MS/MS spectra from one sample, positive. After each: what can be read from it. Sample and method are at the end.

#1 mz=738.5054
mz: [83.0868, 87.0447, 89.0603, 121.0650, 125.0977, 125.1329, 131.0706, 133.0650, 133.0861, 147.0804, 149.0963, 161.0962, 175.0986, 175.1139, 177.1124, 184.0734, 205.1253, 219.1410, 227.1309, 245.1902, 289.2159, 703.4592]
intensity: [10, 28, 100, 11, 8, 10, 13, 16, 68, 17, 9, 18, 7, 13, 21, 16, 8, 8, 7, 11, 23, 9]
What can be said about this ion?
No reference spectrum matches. Formula: undetermined. By mass alone: 149.0963 C10H13O+, 131.0706 C6H11O3+, 125.1329 C9H17+, 121.0650 C8H9O+, 89.0603 C4H9O2+, 87.0447 C4H7O2+. Commonly read as 89.0603 (polyethylene glycol unit), though other structures fit. Retention 270 s.

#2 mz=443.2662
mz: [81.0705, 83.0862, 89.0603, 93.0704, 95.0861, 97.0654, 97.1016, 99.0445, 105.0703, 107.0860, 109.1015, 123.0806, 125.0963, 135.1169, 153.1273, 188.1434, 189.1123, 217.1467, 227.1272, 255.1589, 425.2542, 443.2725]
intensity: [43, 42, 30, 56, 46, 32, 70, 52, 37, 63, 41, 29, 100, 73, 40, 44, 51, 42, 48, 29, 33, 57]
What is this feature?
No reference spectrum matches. Formula candidates: C22H40N2O5P+ (96% of fragment height). By mass alone: 135.1169 C10H15+, 125.0963 C8H13O+, 123.0806 C8H11O+, 109.1015 C8H13+, 107.0860 C8H11+, 105.0703 C8H9+, 99.0445 C5H7O2+, 97.1016 C7H13+, 97.0654 C6H9O+, 95.0861 C7H11+, 93.0704 C7H9+, 89.0603 C4H9O2+, 83.0862 C6H11+, 81.0705 C6H9+. Commonly read as 89.0603 (polyethylene glycol unit), though other structures fit. Retention 272 s.

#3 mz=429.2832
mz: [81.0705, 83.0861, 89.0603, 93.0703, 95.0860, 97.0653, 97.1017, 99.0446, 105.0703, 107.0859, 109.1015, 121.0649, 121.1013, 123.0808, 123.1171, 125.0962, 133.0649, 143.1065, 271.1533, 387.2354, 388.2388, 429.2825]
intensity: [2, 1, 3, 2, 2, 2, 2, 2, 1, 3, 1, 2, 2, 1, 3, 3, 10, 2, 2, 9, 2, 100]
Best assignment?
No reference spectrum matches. Formula: undetermined. By mass alone: 123.1171 C9H15+, 123.0808 C8H11O+, 121.1013 C9H13+, 109.1015 C8H13+, 107.0859 C8H11+, 105.0703 C8H9+, 99.0446 C5H7O2+, 97.1017 C7H13+, 97.0653 C6H9O+, 95.0860 C7H11+, 93.0703 C7H9+, 89.0603 C4H9O2+, 83.0861 C6H11+, 81.0705 C6H9+. Commonly read as 89.0603 (polyethylene glycol unit), though other structures fit. Retention 273 s.

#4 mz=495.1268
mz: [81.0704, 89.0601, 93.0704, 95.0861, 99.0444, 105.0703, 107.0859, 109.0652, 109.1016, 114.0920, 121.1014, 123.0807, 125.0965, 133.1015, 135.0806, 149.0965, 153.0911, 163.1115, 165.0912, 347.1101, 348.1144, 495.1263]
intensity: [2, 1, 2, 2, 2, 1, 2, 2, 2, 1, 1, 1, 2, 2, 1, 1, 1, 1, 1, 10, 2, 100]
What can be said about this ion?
Tentative composition C24H24NaO10+. Another ion of the same compound would help confirm this. Confidence 0.67. Retention 274 s.
Peak assignments: 495.1263 C24H24NaO10+ precursor | 347.1101 C16H20NaO7+ loss of C8H4O3 | 165.0912 C10H13O2+ | 163.1115 C11H15O+ | 153.0911 C9H13O2+ | 149.0965 C10H13O+ | 125.0965 C8H13O+ | 123.0807 C8H11O+ | 121.1014 C9H13+ | 109.1016 C8H13+ | 109.0652 C7H9O+ | 107.0859 C8H11+ | 105.0703 C8H9+ | 99.0444 C5H7O2+ | 95.0861 C7H11+ | 93.0704 C7H9+ | 89.0601 C4H9O2+ | 81.0704 C6H9+

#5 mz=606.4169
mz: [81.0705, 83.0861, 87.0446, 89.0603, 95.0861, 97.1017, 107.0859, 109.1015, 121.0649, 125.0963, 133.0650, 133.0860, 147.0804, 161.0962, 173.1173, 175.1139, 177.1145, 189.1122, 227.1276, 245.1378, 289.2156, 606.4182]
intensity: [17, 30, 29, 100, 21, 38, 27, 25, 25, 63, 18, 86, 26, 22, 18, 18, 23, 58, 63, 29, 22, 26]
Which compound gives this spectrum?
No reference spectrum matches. Formula: undetermined. By mass alone: 125.0963 C8H13O+, 109.1015 C8H13+, 107.0859 C8H11+, 97.1017 C7H13+, 95.0861 C7H11+, 89.0603 C4H9O2+, 87.0446 C4H7O2+, 83.0861 C6H11+, 81.0705 C6H9+. Commonly read as 89.0603 (polyethylene glycol unit), though other structures fit. Retention 274 s.

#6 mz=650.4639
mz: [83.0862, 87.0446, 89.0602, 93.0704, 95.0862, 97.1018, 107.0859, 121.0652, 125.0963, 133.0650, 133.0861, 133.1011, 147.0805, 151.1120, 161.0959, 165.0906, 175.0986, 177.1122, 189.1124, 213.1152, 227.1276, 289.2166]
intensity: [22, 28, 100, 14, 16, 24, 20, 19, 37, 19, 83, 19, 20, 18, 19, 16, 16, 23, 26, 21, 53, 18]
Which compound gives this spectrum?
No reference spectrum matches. Formula candidates: C37H64NO8+ (96% of fragment height); C34H68NO8S+ (96% of fragment height). By mass alone: 151.1120 C10H15O+, 125.0963 C8H13O+, 121.0652 C8H9O+, 107.0859 C8H11+, 97.1018 C7H13+, 95.0862 C7H11+, 93.0704 C7H9+, 89.0602 C4H9O2+, 87.0446 C4H7O2+, 83.0862 C6H11+. Commonly read as 89.0602 (polyethylene glycol unit), though other structures fit. Retention 274 s.

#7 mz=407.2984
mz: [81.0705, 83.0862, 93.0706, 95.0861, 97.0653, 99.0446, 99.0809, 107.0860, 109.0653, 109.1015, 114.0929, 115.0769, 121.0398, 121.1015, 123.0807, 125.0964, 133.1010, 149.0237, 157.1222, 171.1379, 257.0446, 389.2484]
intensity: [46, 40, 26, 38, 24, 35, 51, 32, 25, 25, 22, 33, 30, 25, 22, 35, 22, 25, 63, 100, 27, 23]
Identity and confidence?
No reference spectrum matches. Formula: undetermined. By mass alone: 125.0964 C8H13O+, 123.0807 C8H11O+, 121.1015 C9H13+, 109.1015 C8H13+, 109.0653 C7H9O+, 107.0860 C8H11+, 99.0809 C6H11O+, 99.0446 C5H7O2+, 97.0653 C6H9O+, 95.0861 C7H11+, 93.0706 C7H9+, 83.0862 C6H11+, 81.0705 C6H9+. Retention 275 s.

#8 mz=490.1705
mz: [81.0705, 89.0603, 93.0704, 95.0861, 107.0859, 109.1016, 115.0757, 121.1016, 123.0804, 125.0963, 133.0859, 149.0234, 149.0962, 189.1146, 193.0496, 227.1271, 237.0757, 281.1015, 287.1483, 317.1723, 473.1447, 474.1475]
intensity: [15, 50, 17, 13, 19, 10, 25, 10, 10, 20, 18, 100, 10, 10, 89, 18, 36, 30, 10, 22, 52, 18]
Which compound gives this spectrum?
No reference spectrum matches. Formula candidates: C24H28NO10+ (91% of fragment height). Top candidate: [M+NH4]+ of C24H24O10. Assuming C24H28NO10+: peaks explained: 473.1447 C24H25O10+, 287.1483 C14H23O6+, 281.1015 C14H17O6+, 237.0757 C12H13O5+, 227.1271 C12H19O4+, 193.0496 C10H9O4+, 149.0962 C10H13O+, 149.0234 C8H5O3+, 125.0963 C8H13O+, 123.0804 C8H11O+, 121.1016 C9H13+, 115.0757 C6H11O2+, 109.1016 C8H13+, 107.0859 C8H11+, 95.0861 C7H11+, 93.0704 C7H9+, 89.0603 C4H9O2+, 81.0705 C6H9+. Losses from the precursor: NH3 to 473.1447. Retention 275 s.

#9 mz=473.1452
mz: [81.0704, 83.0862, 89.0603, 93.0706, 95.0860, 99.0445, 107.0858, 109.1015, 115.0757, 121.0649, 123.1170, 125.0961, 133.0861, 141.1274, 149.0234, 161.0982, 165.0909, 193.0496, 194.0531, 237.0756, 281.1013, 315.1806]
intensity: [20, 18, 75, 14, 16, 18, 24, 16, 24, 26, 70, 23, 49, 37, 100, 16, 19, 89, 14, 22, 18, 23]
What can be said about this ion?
Likely formula C24H24O10 ([M+H]+, ion C24H25O10+). This scan alone may not settle the call. Confidence 0.72. Retention 275 s.
Peak assignments: 281.1013 C14H17O6+ loss of C10H8O4 | 237.0756 C12H13O5+ | 193.0496 C10H9O4+ | 165.0909 C10H13O2+ | 149.0234 C8H5O3+ | 141.1274 C9H17O+ | 125.0961 C8H13O+ | 123.1170 C9H15+ | 121.0649 C8H9O+ | 115.0757 C6H11O2+ | 109.1015 C8H13+ | 107.0858 C8H11+ | 99.0445 C5H7O2+ | 95.0860 C7H11+ | 93.0706 C7H9+ | 89.0603 C4H9O2+ | 83.0862 C6H11+ | 81.0704 C6H9+
Chance of each structure for C24H24O10 [M+H]+: O=C1OCCOCCOC(=O)c2ccccc2C(=O)OCCOCCOC(=O)c2ccccc21: 0.31 | O=C1OCCOCCOC(=O)c2ccc(cc2)C(=O)OCCOCCOC(=O)c2ccc1cc2: 0.07 | other: 0.62

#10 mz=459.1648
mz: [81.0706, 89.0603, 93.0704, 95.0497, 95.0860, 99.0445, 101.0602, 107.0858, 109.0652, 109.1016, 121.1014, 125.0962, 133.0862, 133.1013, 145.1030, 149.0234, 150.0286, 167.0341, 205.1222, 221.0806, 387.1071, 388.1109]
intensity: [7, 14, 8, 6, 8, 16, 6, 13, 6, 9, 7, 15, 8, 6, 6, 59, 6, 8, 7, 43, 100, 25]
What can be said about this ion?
Likely formula C24H26O9 ([M+H]+, ion C24H27O9+). This scan alone may not settle the call. Confidence 0.71. Retention 277 s.
Peak assignments: 387.1071 C20H19O8+ loss of C4H8O | 221.0806 C12H13O4+ | 205.1222 C13H17O2+ | 167.0341 C8H7O4+ | 149.0234 C8H5O3+ | 125.0962 C8H13O+ | 121.1014 C9H13+ | 109.1016 C8H13+ | 109.0652 C7H9O+ | 107.0858 C8H11+ | 101.0602 C5H9O2+ | 99.0445 C5H7O2+ | 95.0860 C7H11+ | 95.0497 C6H7O+ | 93.0704 C7H9+ | 89.0603 C4H9O2+ | 81.0706 C6H9+
Chance of each structure for C24H26O9 [M+H]+: O=C(O)c1ccc(C(=O)OCCCCOC(=O)c2ccc(C(=O)OCCCCO)cc2)cc1: 0.25 | CC(C)(CO)OC(=O)c1ccc(C(=O)OCC(C)(C)OC(=O)c2ccc(C(=O)O)cc2)cc1: 0.03 | other: 0.72

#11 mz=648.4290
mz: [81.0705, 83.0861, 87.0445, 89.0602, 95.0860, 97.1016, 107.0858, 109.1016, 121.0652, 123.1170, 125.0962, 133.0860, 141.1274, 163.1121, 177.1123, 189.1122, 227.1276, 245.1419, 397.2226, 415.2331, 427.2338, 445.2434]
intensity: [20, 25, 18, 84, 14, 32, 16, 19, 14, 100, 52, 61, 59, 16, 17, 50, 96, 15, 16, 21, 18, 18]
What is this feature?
Tentative composition C33H62NO11+. This spectrum alone may not be enough to confirm it. Confidence 0.62. Retention 280 s.
Peak assignments: 445.2434 C22H37O9+ | 415.2331 C21H35O8+ | 245.1419 C15H19NO2+• | 227.1276 C12H19O4+ | 189.1122 C9H17O4+ | 177.1123 C8H17O4+ | 163.1121 C11H15O+ | 141.1274 C9H17O+ | 125.0962 C8H13O+ | 123.1170 C9H15+ | 121.0652 C8H9O+ | 109.1016 C8H13+ | 107.0858 C8H11+ | 97.1016 C7H13+ | 95.0860 C7H11+ | 89.0602 C4H9O2+ | 87.0445 C4H7O2+ | 83.0861 C6H11+ | 81.0705 C6H9+

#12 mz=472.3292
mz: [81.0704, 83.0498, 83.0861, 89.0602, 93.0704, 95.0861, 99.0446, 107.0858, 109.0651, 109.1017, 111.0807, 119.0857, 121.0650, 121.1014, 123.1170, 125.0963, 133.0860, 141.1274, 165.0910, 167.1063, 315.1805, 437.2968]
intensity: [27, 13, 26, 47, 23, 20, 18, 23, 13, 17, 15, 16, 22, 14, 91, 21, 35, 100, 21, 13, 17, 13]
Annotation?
Likely formula C25H42O7 ([M+NH4]+, ion C25H46NO7+). This scan alone may not settle the call. Confidence 0.84. Retention 281 s.
Peak assignments: 315.1805 C16H27O6+ loss of C9H19NO | 167.1063 C10H15O2+ | 165.0910 C10H13O2+ | 141.1274 C9H17O+ | 125.0963 C8H13O+ | 123.1170 C9H15+ | 121.1014 C9H13+ | 121.0650 C8H9O+ | 119.0857 C9H11+ | 111.0807 C7H11O+ | 109.1017 C8H13+ | 109.0651 C7H9O+ | 107.0858 C8H11+ | 99.0446 C5H7O2+ | 95.0861 C7H11+ | 93.0704 C7H9+ | 83.0861 C6H11+ | 83.0498 C5H7O+ | 81.0704 C6H9+

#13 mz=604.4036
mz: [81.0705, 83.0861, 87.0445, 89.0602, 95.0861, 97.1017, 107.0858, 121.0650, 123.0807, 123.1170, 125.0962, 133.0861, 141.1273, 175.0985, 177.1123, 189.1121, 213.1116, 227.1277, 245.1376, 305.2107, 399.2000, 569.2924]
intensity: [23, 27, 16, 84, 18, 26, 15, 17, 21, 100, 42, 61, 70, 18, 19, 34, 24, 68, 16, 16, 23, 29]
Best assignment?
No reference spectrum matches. Formula candidates: C31H58NO10+ (88% of fragment height). By mass alone: 125.0962 C8H13O+, 123.1170 C9H15+, 123.0807 C8H11O+, 121.0650 C8H9O+, 107.0858 C8H11+, 97.1017 C7H13+, 95.0861 C7H11+, 89.0602 C4H9O2+, 87.0445 C4H7O2+, 83.0861 C6H11+, 81.0705 C6H9+. Commonly read as 89.0602 (polyethylene glycol unit), though other structures fit. Retention 281 s.

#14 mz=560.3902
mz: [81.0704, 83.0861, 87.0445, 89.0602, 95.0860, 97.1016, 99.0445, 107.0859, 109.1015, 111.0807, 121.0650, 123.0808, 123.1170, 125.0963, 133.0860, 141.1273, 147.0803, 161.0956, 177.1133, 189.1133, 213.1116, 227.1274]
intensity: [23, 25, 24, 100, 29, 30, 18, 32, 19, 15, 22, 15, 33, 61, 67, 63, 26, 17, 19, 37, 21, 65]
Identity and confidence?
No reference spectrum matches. Formula candidates: C28H54N3O8+ (100% of fragment height). By mass alone: 125.0963 C8H13O+, 123.1170 C9H15+, 123.0808 C8H11O+, 121.0650 C8H9O+, 111.0807 C7H11O+, 109.1015 C8H13+, 107.0859 C8H11+, 99.0445 C5H7O2+, 97.1016 C7H13+, 95.0860 C7H11+, 89.0602 C4H9O2+, 87.0445 C4H7O2+, 83.0861 C6H11+, 81.0704 C6H9+. Commonly read as 89.0602 (polyethylene glycol unit), though other structures fit. Retention 285 s.

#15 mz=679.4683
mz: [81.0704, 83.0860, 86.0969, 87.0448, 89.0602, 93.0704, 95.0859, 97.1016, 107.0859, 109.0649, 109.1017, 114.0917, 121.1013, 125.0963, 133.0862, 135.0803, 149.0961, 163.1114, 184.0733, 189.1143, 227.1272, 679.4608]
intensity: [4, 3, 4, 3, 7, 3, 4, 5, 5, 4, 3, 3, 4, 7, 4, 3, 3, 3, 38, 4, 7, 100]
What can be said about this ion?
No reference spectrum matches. Formula: undetermined. By mass alone: 125.0963 C8H13O+, 121.1013 C9H13+, 114.0917 C6H12NO+, 109.1017 C8H13+, 109.0649 C7H9O+, 107.0859 C8H11+, 97.1016 C7H13+, 95.0859 C7H11+, 93.0704 C7H9+, 89.0602 C4H9O2+, 87.0448 C4H7O2+, 86.0969 C5H12N+, 83.0860 C6H11+, 81.0704 C6H9+. Commonly read as 89.0602 (polyethylene glycol unit), though other structures fit. Retention 289 s.

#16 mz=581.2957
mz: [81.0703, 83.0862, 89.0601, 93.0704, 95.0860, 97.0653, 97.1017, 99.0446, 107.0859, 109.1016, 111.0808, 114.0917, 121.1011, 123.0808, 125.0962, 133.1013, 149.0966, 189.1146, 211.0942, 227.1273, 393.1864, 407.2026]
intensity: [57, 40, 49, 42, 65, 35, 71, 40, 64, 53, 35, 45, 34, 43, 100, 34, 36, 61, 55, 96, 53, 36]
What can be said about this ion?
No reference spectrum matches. Formula: undetermined. By mass alone: 149.0966 C10H13O+, 125.0962 C8H13O+, 123.0808 C8H11O+, 121.1011 C9H13+, 114.0917 C6H12NO+, 111.0808 C7H11O+, 109.1016 C8H13+, 107.0859 C8H11+, 99.0446 C5H7O2+, 97.1017 C7H13+, 97.0653 C6H9O+, 95.0860 C7H11+, 93.0704 C7H9+, 89.0601 C4H9O2+, 83.0862 C6H11+, 81.0703 C6H9+. Commonly read as 89.0601 (polyethylene glycol unit), though other structures fit. Retention 293 s.

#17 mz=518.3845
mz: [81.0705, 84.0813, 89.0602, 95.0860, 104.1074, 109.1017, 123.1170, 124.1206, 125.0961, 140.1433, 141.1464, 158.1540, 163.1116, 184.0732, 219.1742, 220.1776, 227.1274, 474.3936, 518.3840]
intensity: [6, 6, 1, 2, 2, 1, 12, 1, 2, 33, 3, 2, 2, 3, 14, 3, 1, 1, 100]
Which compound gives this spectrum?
Tentative composition C31H52NO5+. Confidence 0.84. Retention 298 s.
Peak assignments: 518.3840 C31H52NO5+ precursor | 227.1274 C12H19O4+ | 219.1742 C15H23O+ | 163.1116 C11H15O+ | 158.1540 C9H20NO+ | 140.1433 C9H18N+ | 125.0961 C8H13O+ | 123.1170 C9H15+ | 104.1074 C5H14NO+ | 95.0860 C7H11+ | 84.0813 C5H10N+ | 81.0705 C6H9+
Chance of each structure for C31H51NO5 [M+H]+: CCCCC(Cc1cc(C(C)(C)C)c(O)c(C(C)(C)C)c1)(C(=O)O)C(=O)OC1CC(C)(C)NC(C)(C)C1: 0.37 | other: 0.63

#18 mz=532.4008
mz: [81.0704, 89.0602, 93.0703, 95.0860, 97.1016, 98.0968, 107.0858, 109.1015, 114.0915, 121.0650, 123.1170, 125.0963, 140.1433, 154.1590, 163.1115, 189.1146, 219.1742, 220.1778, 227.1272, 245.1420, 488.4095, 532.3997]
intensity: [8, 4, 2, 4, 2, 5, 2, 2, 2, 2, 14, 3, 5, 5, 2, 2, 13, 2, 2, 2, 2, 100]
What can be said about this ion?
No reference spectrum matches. Formula candidates: C32H54NO5+ (96% of fragment height). Assuming C32H54NO5+: peaks explained: 488.4095 C31H54NO3+, 227.1272 C12H19O4+, 219.1742 C15H23O+, 163.1115 C11H15O+, 154.1590 C10H20N+, 125.0963 C8H13O+, 123.1170 C9H15+, 121.0650 C8H9O+, 109.1015 C8H13+, 107.0858 C8H11+, 97.1016 C7H13+, 95.0860 C7H11+, 93.0703 C7H9+, 81.0704 C6H9+. Retention 299 s.

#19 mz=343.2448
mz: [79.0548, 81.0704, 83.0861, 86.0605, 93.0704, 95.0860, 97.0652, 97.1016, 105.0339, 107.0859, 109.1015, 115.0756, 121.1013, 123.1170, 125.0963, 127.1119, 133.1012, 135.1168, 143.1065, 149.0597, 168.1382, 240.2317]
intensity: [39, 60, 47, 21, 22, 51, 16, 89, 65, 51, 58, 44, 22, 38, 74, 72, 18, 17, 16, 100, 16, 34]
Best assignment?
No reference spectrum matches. Formula: undetermined. By mass alone: 135.1168 C10H15+, 127.1119 C8H15O+, 125.0963 C8H13O+, 123.1170 C9H15+, 121.1013 C9H13+, 115.0756 C6H11O2+, 109.1015 C8H13+, 107.0859 C8H11+, 97.1016 C7H13+, 97.0652 C6H9O+, 95.0860 C7H11+, 93.0704 C7H9+, 86.0605 C4H8NO+, 83.0861 C6H11+, 81.0704 C6H9+, 79.0548 C6H7+. Retention 301 s.

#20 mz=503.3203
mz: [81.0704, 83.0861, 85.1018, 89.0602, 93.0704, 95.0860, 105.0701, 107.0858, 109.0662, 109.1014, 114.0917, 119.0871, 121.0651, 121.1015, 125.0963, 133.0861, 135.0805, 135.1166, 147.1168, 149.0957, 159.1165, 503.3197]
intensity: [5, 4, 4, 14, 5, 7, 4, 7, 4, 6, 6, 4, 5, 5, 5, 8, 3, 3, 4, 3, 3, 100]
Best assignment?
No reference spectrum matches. Formula: undetermined. By mass alone: 159.1165 C12H15+, 147.1168 C11H15+, 135.1166 C10H15+, 125.0963 C8H13O+, 121.1015 C9H13+, 121.0651 C8H9O+, 114.0917 C6H12NO+, 109.1014 C8H13+, 107.0858 C8H11+, 105.0701 C8H9+, 95.0860 C7H11+, 93.0704 C7H9+, 89.0602 C4H9O2+, 85.1018 C6H13+, 83.0861 C6H11+, 81.0704 C6H9+. Commonly read as 89.0602 (polyethylene glycol unit), though other structures fit. Retention 303 s.

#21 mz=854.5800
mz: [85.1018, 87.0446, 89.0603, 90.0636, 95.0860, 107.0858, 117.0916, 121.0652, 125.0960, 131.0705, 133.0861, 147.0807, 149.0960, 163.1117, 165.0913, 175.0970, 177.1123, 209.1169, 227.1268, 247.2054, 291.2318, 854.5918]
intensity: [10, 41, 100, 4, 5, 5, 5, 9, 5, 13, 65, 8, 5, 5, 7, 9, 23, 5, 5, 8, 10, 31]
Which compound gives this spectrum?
[M+NH4]+ of C43H80O15; best candidate, uncertain: CCCCCCCCCc1ccc(OCCOCCOCCOCCOCCOCCOCCOCCOCCOCCOCCOCCOCCOCCO)cc1. Confidence 0.50. Retention 314 s.
Peak assignments: 854.5918 C43H84NO15+ precursor | 291.2318 C19H31O2+ | 247.2054 C17H27O+ | 209.1169 C12H17O3+ | 177.1123 C8H17O4+ | 175.0970 C8H15O4+ | 165.0913 C10H13O2+ | 163.1117 C11H15O+ | 149.0960 C10H13O+ | 147.0807 C10H11O+ | 131.0705 C6H11O3+ | 125.0960 C8H13O+ | 121.0652 C8H9O+ | 117.0916 C6H13O2+ | 107.0858 C8H11+ | 95.0860 C7H11+ | 89.0603 C4H9O2+ | 87.0446 C4H7O2+ | 85.1018 C6H13+
Chance of each structure for C43H80O15 [M+NH4]+: CCCCCCCCCc1ccc(OCCOCCOCCOCCOCCOCCOCCOCCOCCOCCOCCOCCOCCOCCO)cc1: 0.50 | CCCCCCC(C)(C)c1ccc(OCCOCCOCCOCCOCCOCCOCCOCCOCCOCCOCCOCCOCCOCCO)cc1: 0.05 | other: 0.45

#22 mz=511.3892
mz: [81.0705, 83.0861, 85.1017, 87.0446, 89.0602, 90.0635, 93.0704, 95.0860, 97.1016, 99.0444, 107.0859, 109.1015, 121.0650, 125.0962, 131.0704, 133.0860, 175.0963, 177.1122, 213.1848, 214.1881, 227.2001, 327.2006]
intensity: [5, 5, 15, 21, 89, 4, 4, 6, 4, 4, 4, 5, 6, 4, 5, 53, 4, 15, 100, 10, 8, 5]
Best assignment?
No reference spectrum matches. Formula: undetermined. By mass alone: 121.0650 C8H9O+, 95.0860 C7H11+, 89.0602 C4H9O2+, 87.0446 C4H7O2+, 85.1017 C6H13+. Commonly read as 89.0602 (polyethylene glycol unit), though other structures fit. Retention 316 s.

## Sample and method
Listed for the study as a whole: Homo sapiens, environmental samples
Acquired on: Orbitrap (Q-Exactive)
Preparation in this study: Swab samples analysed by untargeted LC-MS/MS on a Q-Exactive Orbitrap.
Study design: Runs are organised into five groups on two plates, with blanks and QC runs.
Material: swab
Accession: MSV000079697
